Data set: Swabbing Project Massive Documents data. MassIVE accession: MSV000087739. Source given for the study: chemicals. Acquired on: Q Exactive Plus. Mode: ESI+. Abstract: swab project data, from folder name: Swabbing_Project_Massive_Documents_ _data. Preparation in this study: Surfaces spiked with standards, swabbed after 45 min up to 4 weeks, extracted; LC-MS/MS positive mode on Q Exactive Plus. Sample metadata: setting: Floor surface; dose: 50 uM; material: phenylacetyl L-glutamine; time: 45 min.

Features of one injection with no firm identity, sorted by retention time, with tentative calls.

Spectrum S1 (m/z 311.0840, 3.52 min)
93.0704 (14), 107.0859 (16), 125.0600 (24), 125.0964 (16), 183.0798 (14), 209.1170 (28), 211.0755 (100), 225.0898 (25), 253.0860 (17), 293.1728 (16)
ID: Tentative composition C12H15N4O4S+. A better scan would help confirm this. Estimated probability 0.51.
Fragment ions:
- 93.0704 C7H9+
- 107.0859 C8H11+
- 125.0600 C7H9O2+
- 125.0964 C8H13O+
- 183.0798 C11H9N3+•
- 209.1170 C10H15N3O2+•
Possible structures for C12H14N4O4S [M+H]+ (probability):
- 0.17 Sulfadimethoxine, COc1cc(NS(=O)(=O)c2ccc(N)cc2)nc(OC)n1
- 0.05 Sulfadoxine, COc1ncnc(NS(=O)(=O)c2ccc(N)cc2)c1OC
- 0.78 something else

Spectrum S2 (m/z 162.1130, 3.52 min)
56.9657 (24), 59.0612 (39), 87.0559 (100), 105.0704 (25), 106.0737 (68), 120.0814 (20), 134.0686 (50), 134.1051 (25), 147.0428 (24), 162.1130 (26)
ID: The ion is C7H16NO3+. Some main peaks are unassigned, so the spectrum may be mixed.

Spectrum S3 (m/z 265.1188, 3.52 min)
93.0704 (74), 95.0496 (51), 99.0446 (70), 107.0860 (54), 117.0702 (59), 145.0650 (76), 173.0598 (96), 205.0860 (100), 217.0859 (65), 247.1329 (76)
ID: Tentative composition C13H17N2O4+. Estimated probability 0.60.
Fragment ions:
- 93.0704 C7H9+
- 95.0496 C6H7O+
- 99.0446 C5H7O2+
- 107.0860 C8H11+
- 117.0702 C9H9+
- 145.0650 C10H9O+
- 173.0598 C11H9O2+
- 205.0860 C12H13O3+

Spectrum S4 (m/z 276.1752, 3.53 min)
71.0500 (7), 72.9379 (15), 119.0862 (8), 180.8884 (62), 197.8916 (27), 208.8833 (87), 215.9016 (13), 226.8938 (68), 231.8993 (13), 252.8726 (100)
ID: Tentative composition C20H22N+. Some main peaks are unassigned, so the spectrum may be mixed.

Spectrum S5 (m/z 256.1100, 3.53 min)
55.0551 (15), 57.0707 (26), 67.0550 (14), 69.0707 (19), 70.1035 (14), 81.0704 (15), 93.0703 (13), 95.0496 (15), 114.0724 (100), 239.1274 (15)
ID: By mass alone: 93.0703 C7H9+, 81.0704 C6H9+, 69.0707 C5H9+, 67.0550 C5H7+, 57.0707 C4H9+, 55.0551 C4H7+.

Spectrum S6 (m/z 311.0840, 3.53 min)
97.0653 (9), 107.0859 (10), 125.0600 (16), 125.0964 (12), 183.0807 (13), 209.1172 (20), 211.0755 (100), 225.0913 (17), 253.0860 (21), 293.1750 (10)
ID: Likely metal adduct ion. Estimated probability 0.51.

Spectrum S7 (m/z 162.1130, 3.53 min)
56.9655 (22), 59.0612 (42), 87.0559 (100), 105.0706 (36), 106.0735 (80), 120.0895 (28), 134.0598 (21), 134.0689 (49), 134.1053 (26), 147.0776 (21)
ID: The ion is C7H16NO3+. Some main peaks are unassigned, so the spectrum may be mixed.

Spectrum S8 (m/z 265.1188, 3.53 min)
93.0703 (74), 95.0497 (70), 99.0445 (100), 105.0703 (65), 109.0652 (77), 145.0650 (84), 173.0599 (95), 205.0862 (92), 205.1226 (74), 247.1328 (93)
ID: Tentative composition C13H17N2O4+. Estimated probability 0.60.
Fragment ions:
- 93.0703 C7H9+
- 95.0497 C6H7O+
- 99.0445 C5H7O2+
- 105.0703 C8H9+
- 109.0652 C7H9O+
- 145.0650 C10H9O+
- 173.0599 C11H9O2+
- 205.0862 C12H13O3+
